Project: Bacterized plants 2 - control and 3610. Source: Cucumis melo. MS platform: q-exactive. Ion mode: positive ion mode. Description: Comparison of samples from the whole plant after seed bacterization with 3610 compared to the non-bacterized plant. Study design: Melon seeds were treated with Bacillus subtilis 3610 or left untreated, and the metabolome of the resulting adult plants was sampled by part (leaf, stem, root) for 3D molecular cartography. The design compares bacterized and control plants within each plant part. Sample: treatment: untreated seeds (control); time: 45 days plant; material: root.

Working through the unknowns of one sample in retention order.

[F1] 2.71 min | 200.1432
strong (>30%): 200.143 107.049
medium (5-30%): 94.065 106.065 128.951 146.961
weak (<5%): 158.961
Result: By mass alone: 106.065 C7H8N+, 94.065 C6H8N+.

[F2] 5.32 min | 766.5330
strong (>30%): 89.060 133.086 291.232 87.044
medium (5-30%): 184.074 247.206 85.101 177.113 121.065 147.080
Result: [M+NH4]+ of C39H72O13; a weak lead is CCCCCCCCCc1ccc(OCCOCCOCCOCCOCCOCCOCCOCCOCCOCCOCCOCCO)cc1 or something close to it.
Possible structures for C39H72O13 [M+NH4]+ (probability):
0.33 CCCCCCCCCc1ccc(OCCOCCOCCOCCOCCOCCOCCOCCOCCOCCOCCOCCO)cc1
0.04 CCCCCCC(C)(C)c1ccc(OCCOCCOCCOCCOCCOCCOCCOCCOCCOCCOCCOCCO)cc1
0.63 none of these
Annotated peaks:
291.232: C19H31O2+
247.206: C17H27O+
184.074: C9H12O4+•
177.113: C8H17O4+
147.080: C10H11O+
133.086: C6H13O3+
121.065: C8H9O+
89.060: C4H9O2+
87.044: C4H7O2+
85.101: C6H13+

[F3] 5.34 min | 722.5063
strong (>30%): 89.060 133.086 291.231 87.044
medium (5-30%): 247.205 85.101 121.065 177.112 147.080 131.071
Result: [M+NH4]+ of C37H68O12; a weak lead is CCCCCCCCCc1ccc(OCCOCCOCCOCCOCCOCCOCCOCCOCCOCCOCCO)cc1 or something close to it. Likely class: Phenol ethers.
Possible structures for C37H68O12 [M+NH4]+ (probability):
0.37 CCCCCCCCCc1ccc(OCCOCCOCCOCCOCCOCCOCCOCCOCCOCCOCCO)cc1
0.11 CCCCCCC(C)(C)c1ccc(OCCOCCOCCOCCOCCOCCOCCOCCOCCOCCOCCO)cc1
0.06 CCC(C)CCC(CC)c1ccc(OCCOCCOCCOCCOCCOCCOCCOCCOCCOCCOCCO)cc1
0.46 none of these
Annotated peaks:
291.231: C19H31O2+
247.205: C17H27O+
177.112: C8H17O4+
147.080: C10H11O+
133.086: C6H13O3+
131.071: C6H11O3+
121.065: C8H9O+
89.060: C4H9O2+
87.044: C4H7O2+
85.101: C6H13+

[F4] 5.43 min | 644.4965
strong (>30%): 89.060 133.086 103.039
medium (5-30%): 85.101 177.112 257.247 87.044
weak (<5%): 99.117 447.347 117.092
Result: [M+NH4]+ of C32H66O11; a weak lead is CCCCCCCCCCCCOCCOCCOCCOCCOCCOCCOCCOCCOCCOCCO or something close to it. Likely class: Organooxygen compounds.
Possible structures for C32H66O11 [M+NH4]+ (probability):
0.63 CCCCCCCCCCCCOCCOCCOCCOCCOCCOCCOCCOCCOCCOCCO
0.03 CC(C)CC(C)CC(CC(C)C)OCCOCCOCCOCCOCCOCCOCCOCCOCCOCCO
0.34 none of these
Annotated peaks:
257.247: C16H33O2+
177.112: C8H17O4+
133.086: C6H13O3+
103.039: C4H7O3+
99.117: C7H15+
89.060: C4H9O2+
87.044: C4H7O2+
85.101: C6H13+

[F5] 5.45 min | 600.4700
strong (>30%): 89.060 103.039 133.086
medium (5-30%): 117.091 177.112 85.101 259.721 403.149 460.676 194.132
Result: [M+NH4]+ of C30H62O10; probably Polidocanol, CCCCCCCCCCCCOCCOCCOCCOCCOCCOCCOCCOCCOCCO or a near isomer. Likely class: Organooxygen compounds.
Possible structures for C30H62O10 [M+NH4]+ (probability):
0.89 Polidocanol, CCCCCCCCCCCCOCCOCCOCCOCCOCCOCCOCCOCCOCCO
0.11 none of these
Annotated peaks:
177.112: C8H17O4+
133.086: C6H13O3+
117.091: C6H13O2+
103.039: C4H7O3+
89.060: C4H9O2+
85.101: C6H13+

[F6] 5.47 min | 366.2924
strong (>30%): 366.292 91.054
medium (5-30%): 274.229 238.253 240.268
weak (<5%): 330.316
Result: C23H41ClN+; most likely C23H41ClN as [M]+. No structure assigned. Likely class: Benzene and substituted derivatives.
Possible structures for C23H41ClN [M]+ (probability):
0.11 CCCCCCCCCCCCCC(Cl)[N+](C)(C)Cc1ccccc1 (in silico)
0.04 CCCCCCCCCCCCC(Cl)C[N+](C)(C)Cc1ccccc1 (in silico)
0.85 none of these
Annotated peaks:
366.292: C23H41ClN+ (precursor)
330.316: C23H40N+ loss of HCl
274.229: C16H33ClN+ loss of C7H8
240.268: C16H34N+ loss of C7H7Cl
238.253: C16H32N+ loss of C7H9Cl
91.054: C7H7+

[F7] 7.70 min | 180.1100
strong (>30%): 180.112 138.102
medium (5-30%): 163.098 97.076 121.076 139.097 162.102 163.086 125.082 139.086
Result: By mass alone: 139.097 C6H11N4+, 138.102 C7H12N3+, 125.082 C5H9N4+, 97.076 C5H9N2+.

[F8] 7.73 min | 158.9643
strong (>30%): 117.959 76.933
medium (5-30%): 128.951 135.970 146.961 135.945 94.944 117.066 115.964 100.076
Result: Likely inorganic or metal-containing ion.

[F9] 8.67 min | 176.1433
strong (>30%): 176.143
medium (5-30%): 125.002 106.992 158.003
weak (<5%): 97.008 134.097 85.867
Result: Mass differences fit C3H6 to 134.097. By mass alone: 134.097 C9H12N+.
